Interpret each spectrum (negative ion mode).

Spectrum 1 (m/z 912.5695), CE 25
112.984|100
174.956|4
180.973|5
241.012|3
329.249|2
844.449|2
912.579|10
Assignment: The ion is C49H84O13P-. What was isolated is the M+1 isotope of that ion. The spectrum may be mixed. Observed at 8.4 min.

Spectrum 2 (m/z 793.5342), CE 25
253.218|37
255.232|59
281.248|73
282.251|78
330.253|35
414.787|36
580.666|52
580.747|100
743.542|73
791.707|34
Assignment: Tentative composition C42H80ClNO8P-. What was isolated is the M+1 isotope of that ion. Observed at 8.4 min.

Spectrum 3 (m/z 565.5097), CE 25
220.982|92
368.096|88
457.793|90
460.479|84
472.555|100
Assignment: Reads as inorganic or metal-containing ion. Observed at 8.9 min.

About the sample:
Instrument: Thermo Q Exactive Orbitrap
Preparation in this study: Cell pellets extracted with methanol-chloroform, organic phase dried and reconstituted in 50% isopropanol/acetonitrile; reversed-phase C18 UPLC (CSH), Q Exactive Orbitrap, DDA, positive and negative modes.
Sample metadata: run type: pooled QC; method: negative ion mode; sample source: Renal cancer cells (RCC4) Factor Value[Ion; material: Renal cancer cells (RCC4)
Project: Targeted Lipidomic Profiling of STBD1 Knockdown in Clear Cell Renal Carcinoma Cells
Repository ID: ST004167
